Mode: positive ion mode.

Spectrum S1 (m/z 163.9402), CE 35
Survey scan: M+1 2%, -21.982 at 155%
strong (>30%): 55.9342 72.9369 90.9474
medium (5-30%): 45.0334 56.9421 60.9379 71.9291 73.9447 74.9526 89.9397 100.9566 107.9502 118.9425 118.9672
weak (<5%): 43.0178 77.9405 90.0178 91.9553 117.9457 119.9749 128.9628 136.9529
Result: Reads as inorganic or metal-containing ion. Estimated probability 0.80. RT = 410 s

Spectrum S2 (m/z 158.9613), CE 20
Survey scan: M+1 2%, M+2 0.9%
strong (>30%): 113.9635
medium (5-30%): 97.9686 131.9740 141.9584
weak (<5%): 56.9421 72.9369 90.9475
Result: Reads as inorganic or metal-containing ion. Estimated probability 0.80. RT = 411 s

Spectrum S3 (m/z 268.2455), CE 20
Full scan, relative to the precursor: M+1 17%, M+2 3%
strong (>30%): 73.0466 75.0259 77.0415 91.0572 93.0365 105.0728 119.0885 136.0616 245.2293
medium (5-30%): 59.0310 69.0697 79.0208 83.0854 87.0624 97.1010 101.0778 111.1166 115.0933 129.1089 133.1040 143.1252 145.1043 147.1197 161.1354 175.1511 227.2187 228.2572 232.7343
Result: Unassigned. RT = 411 s

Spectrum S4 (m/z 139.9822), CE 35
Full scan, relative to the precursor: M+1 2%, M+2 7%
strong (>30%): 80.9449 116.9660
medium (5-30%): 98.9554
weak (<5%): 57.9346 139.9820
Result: Reads as inorganic or metal-containing ion. Estimated probability 0.80. RT = 410 s

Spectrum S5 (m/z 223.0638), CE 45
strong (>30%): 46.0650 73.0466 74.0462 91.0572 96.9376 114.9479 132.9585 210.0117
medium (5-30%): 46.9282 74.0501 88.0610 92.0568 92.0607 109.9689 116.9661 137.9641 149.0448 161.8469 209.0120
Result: Reads as metal adduct ion. A better scan would help confirm this. Estimated probability 0.90. RT = 410 s

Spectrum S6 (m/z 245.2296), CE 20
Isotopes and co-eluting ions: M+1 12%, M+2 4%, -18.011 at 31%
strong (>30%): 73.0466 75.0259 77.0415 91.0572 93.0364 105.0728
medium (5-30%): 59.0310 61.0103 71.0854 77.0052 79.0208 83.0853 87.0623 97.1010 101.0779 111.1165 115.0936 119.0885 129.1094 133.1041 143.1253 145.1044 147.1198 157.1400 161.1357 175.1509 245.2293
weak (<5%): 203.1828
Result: Fragments with one fitting formula: 71.0854 C5H11+. RT = 412 s

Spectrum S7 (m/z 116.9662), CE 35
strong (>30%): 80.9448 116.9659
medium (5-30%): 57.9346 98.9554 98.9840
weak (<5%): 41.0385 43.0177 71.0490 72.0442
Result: Reads as inorganic or metal-containing ion. Estimated probability 0.80. RT = 411 s

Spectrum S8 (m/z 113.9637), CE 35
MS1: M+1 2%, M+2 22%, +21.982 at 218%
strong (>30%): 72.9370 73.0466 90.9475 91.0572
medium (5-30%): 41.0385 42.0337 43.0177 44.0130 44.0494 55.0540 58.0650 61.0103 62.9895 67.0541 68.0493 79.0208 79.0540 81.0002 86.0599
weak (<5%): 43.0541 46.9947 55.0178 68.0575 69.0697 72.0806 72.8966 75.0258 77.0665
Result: Unknown. RT = 409 s

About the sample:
Species: Homo sapiens
MS platform: Thermo Orbitrap Fusion Lumos Tribrid
Run details: method: reversed-phase positive mode; health: leukemia, short-term responder to CD19 CAR T therapy; material: CAR-T cells; treatment: rapamycin (mTOR inhibitor); outcome: Short term responders
Project: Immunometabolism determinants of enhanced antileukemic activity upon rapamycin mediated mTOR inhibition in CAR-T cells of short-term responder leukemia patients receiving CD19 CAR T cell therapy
